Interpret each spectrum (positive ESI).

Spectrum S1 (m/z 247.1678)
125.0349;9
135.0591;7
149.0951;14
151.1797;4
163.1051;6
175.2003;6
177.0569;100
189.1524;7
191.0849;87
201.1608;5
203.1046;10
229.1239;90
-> Ion formula C16H23O2+; adduct and structure open. This scan alone may not settle the call. Some main peaks are unassigned, so the spectrum may be mixed. tR 12.2 min.

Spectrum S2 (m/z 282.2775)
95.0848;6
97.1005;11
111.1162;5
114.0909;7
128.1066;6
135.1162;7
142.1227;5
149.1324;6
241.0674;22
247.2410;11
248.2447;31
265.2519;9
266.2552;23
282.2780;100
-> Ion formula C18H36NO+; adduct and structure open. tR 12.2 min.
Peak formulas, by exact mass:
- 95.0848 = C7H11+
- 97.1005 = C7H13+
- 111.1162 = C8H15+
- 114.0909 = C6H12NO+
- 128.1066 = C7H14NO+
- 135.1162 = C10H15+
- 142.1227 = C8H16NO+
- 149.1324 = C11H17+
- 247.2410 = C18H31+ (loss of H2O + NH3)
- 265.2519 = C18H33O+ (loss of NH3)
- 282.2780 = C18H36NO+ (precursor)

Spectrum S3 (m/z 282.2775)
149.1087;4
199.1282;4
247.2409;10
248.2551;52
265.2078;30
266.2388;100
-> Ion formula C18H36NO+; adduct and structure open. This scan alone may not settle the call. Some main peaks are unassigned, so the spectrum may be mixed. tR 12.2 min.

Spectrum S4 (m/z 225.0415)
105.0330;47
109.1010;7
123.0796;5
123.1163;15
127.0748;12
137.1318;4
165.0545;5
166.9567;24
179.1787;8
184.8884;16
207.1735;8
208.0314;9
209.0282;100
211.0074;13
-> Small ions: 127.0748 C7H11O2+. tR 12.3 min.

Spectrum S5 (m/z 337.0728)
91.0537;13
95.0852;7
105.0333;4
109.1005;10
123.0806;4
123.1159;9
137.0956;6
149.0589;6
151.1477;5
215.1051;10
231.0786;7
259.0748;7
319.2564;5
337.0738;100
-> Small ions: 137.0956 C9H13O+, 123.1159 C9H15+, 123.0806 C8H11O+, 109.1005 C8H13+, 95.0852 C7H11+, 91.0537 C7H7+. Often a marker: 91.0537 (benzyl or tropylium); isomers are possible. Tentative formulas, best first: C18H19Cl2O2+, score 0.27. tR 12.4 min.

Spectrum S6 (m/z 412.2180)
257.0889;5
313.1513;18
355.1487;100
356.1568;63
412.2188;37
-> Neutral losses: C4H8 to 356.1568. Tentative formulas, best first: C21H31N3NaO4+, score 0.12. tR 12.5 min.

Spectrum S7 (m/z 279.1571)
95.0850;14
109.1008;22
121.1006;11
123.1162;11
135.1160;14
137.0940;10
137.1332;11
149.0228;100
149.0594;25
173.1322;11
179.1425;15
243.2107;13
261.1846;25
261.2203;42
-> Likely formula C16H22O4 ([M+H]+, ion C16H23O4+). Likely class: Benzene and substituted derivatives. tR 12.7 min.
Ranked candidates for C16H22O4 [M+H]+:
- Dibutyl phthalate, CCCCOC(=O)c1ccccc1C(=O)OCCCC, p=7%
- Octyl hydrogen phthalate, CCCCCCCCOC(=O)c1ccccc1C(=O)O, p=4%
- something else, p=89%
Peak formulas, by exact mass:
- 95.0850 = C7H11+
- 109.1008 = C8H13+
- 121.1006 = C9H13+
- 123.1162 = C9H15+
- 135.1160 = C10H15+
- 149.0228 = C8H5O3+
- 149.0594 = C9H9O2+
- 173.1322 = C13H17+
- 179.1425 = C12H19O+

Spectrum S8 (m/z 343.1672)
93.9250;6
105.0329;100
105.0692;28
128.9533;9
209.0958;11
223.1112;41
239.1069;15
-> Likely formula C24H22O2 ([M+H]+, ion C24H23O2+). tR 12.8 min.
Ranked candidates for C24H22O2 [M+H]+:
- 1,3,6-triphenylhexane-1,6-dione, O=C(CCC(CC(=O)c1ccccc1)c1ccccc1)c1ccccc1, p=9%
- O=C(CC(C(=O)CCc1ccccc1)c1ccccc1)c1ccccc1 (in silico), p=5%
- something else, p=86%
Peak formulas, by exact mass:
- 105.0329 = C7H5O+
- 105.0692 = C8H9+
- 209.0958 = C15H13O+
- 223.1112 = C16H15O+
- 239.1069 = C16H15O2+

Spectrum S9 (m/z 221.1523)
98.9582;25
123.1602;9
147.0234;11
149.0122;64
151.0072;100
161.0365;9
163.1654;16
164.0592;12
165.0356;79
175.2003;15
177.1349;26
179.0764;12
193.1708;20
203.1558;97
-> Ion formula C14H21O2+; adduct and structure open. This scan alone may not settle the call. Some main peaks are unassigned, so the spectrum may be mixed. tR 12.9 min.

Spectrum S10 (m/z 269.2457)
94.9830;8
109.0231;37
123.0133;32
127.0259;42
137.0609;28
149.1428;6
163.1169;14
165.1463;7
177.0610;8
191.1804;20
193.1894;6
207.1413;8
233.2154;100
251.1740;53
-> Ion formula C17H33O2+; adduct and structure open. This scan alone may not settle the call. Some main peaks are unassigned, so the spectrum may be mixed. tR 12.9 min.

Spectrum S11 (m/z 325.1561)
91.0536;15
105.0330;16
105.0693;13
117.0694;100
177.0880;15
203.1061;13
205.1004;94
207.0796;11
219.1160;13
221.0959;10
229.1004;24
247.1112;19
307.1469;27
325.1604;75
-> Neutral losses: H2O to 307.1469, C6H6 to 247.1112. Tentative formulas, best first: C24H21O+, score 0.68; C16H25N2O3S+, score 0.31. If C24H21O+: fragments: 307.1469 C24H19+, 247.1112 C18H15O+, 229.1004 C18H13+, 221.0959 C16H13O+, 219.1160 C17H15+, 207.0796 C15H11O+, 205.1004 C16H13+, 117.0694 C9H9+, 105.0693 C8H9+, 105.0330 C7H5O+, 91.0536 C7H7+. tR 13.1 min.

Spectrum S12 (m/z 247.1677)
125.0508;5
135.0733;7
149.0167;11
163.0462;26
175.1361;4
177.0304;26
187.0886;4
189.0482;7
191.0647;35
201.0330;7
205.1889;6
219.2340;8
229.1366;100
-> Ion formula C16H23O2+; adduct and structure open. This scan alone may not settle the call. Some main peaks are unassigned, so the spectrum may be mixed. tR 13.2 min.

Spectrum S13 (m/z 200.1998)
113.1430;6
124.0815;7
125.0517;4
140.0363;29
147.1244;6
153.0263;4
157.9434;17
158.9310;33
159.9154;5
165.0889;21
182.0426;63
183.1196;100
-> Best ion formula, uncertain: C12H26NO+. Some main peaks are unassigned, so the spectrum may be mixed. tR 13.2 min.

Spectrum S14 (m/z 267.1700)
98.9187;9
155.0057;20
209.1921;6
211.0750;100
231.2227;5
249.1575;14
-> Best ion formula, uncertain: C12H28O4P+. Some main peaks are unassigned, so the spectrum may be mixed. tR 13.6 min.

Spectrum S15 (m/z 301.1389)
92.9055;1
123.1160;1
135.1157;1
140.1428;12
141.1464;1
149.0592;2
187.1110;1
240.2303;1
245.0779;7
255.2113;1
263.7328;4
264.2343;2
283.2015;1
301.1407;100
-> Ion formula C16H22NaO4+; adduct and structure open. This scan alone may not settle the call. tR 13.6 min.

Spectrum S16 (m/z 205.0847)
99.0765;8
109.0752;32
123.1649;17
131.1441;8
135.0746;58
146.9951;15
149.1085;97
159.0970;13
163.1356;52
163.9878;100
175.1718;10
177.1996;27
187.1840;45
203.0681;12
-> Ion formula C12H13O3+; adduct and structure open. This scan alone may not settle the call. Some main peaks are unassigned, so the spectrum may be mixed. tR 13.6 min.

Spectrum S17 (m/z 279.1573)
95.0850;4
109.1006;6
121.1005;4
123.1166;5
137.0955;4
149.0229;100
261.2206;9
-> Likely formula C16H22O4 ([M+H]+, ion C16H23O4+). Likely class: Benzene and substituted derivatives. tR 13.7 min.
Ranked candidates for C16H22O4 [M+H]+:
- Dibutyl phthalate, CCCCOC(=O)c1ccccc1C(=O)OCCCC, p=30%
- Diisobutyl phthalate, CC(C)COC(=O)c1ccccc1C(=O)OCC(C)C, p=7%
- MEHP, CCCCC(CC)COC(=O)c1ccccc1C(=O)O, p=5%
- something else, p=58%
Peak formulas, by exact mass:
- 95.0850 = C7H11+
- 109.1006 = C8H13+
- 121.1005 = C9H13+
- 123.1166 = C9H15+
- 137.0955 = C9H13O+
- 149.0229 = C8H5O3+

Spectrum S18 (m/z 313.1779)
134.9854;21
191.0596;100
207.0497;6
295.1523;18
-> Ion formula C20H25O3+; adduct and structure open. This scan alone may not settle the call. Some main peaks are unassigned, so the spectrum may be mixed. tR 13.8 min.

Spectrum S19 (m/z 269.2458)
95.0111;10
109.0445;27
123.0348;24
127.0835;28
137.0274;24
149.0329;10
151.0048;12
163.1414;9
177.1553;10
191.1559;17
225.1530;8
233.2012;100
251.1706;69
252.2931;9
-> Ion formula C17H33O2+; adduct and structure open. This scan alone may not settle the call. Some main peaks are unassigned, so the spectrum may be mixed. tR 14.0 min.

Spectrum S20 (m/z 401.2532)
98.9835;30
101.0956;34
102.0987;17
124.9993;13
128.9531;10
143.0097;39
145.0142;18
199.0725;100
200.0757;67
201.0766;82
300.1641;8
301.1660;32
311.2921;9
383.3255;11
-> Small ions: 101.0956 C6H13O+. tR 14.1 min.

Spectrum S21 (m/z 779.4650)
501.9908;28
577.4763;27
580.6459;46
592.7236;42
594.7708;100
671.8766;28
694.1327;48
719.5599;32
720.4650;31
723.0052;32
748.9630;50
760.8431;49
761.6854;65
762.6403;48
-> Best ion formula, uncertain: C44H68NaO10+. Some main peaks are unassigned, so the spectrum may be mixed. tR 14.2 min.

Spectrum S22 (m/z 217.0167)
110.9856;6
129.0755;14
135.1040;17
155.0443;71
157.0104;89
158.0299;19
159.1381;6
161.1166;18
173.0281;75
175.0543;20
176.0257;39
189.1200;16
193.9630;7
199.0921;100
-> Neutral losses: CO2 to 173.0281. tR 14.2 min.

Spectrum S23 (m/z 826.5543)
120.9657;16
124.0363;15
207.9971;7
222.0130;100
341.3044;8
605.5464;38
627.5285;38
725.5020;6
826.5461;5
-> Best ion formula, uncertain: C43H82NNaO10P+. tR 14.3 min.
Ranked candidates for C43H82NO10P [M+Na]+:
- CCCCCCCCC=CCCCCCCCC(=O)OC(COC(=O)CCCCCCCCCCCCCCCCC)COP(=O)(O)OCCNCC(=O)O, p=7%
- PT(18:0/18:1(9Z)), CCCCCCCCC=CCCCCCCCC(=O)OC(COC(=O)CCCCCCCCCCCCCCCCC)COP(=O)(O)OC(C)C(N)C(=O)O, p=6%
- something else, p=87%
Peak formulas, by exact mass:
- 124.0363 = C4H7NNaO2+
- 207.9971 = C3H8NNaO6P+
- 222.0130 = C4H10NNaO6P+
- 341.3044 = C21H41O3+
- 627.5285 = C39H72NaO4+
- 826.5461 = C43H82NNaO10P+ (precursor)

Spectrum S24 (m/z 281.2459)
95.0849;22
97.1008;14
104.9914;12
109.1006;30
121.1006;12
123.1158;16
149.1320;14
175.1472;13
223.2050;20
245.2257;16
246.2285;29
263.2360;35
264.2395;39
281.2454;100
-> Ion formula C18H33O2+; adduct and structure open. tR 14.4 min.
Peak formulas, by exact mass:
- 95.0849 = C7H11+
- 97.1008 = C7H13+
- 109.1006 = C8H13+
- 121.1006 = C9H13+
- 123.1158 = C9H15+
- 149.1320 = C11H17+
- 223.2050 = C15H27O+ (loss of C3H6O)
- 245.2257 = C18H29+ (loss of 2 H2O)
- 263.2360 = C18H31O+ (loss of H2O)
- 281.2454 = C18H33O2+ (precursor)

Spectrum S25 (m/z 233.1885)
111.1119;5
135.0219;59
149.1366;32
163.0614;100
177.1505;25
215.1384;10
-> Ion formula C16H25O+; adduct and structure open. This scan alone may not settle the call. Some main peaks are unassigned, so the spectrum may be mixed. tR 14.5 min.

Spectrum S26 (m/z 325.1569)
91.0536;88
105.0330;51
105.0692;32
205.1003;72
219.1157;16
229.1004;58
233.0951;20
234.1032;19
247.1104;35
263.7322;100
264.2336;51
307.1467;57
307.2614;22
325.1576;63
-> Best ion formula, uncertain: C24H21O+. tR 14.8 min.
Peak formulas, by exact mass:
- 91.0536 = C7H7+
- 105.0330 = C7H5O+
- 105.0692 = C8H9+
- 205.1003 = C16H13+
- 219.1157 = C17H15+
- 229.1004 = C18H13+ (loss of C6H8O)
- 233.0951 = C17H13O+ (loss of C7H8)
- 234.1032 = C17H14O+•
- 247.1104 = C18H15O+ (loss of C6H6)
- 307.1467 = C24H19+ (loss of H2O)
- 325.1576 = C24H21O+ (precursor)

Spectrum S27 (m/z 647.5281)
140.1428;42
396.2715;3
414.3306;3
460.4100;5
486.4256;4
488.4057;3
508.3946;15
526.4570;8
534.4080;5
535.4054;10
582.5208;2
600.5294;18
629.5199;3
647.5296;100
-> Small ions: 140.1428 C9H18N+. Tentative formulas, best first: C37H72N2NaO5+, score 0.16. tR 14.8 min.

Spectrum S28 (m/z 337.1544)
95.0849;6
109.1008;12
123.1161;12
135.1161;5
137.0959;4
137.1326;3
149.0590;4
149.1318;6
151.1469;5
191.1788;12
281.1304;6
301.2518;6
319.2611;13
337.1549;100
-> Small ions: 151.1469 C11H19+, 149.1318 C11H17+, 137.1326 C10H17+, 137.0959 C9H13O+, 135.1161 C10H15+, 123.1161 C9H15+, 109.1008 C8H13+, 95.0849 C7H11+. tR 14.9 min.

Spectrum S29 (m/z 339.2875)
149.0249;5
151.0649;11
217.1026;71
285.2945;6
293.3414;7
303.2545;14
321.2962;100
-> Ion formula C21H39O3+; adduct and structure open. This scan alone may not settle the call. Some main peaks are unassigned, so the spectrum may be mixed. tR 15.2 min.

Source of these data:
Organism or sample type: Homo sapiens
Acquired on: LTQ Orbitrap Velos
Treatment: MERS-CoV delta35 mutant infection
Material: Calu-3 2B4 cells
Method: lipidomics, positive mode
Time: 0 hours
Title: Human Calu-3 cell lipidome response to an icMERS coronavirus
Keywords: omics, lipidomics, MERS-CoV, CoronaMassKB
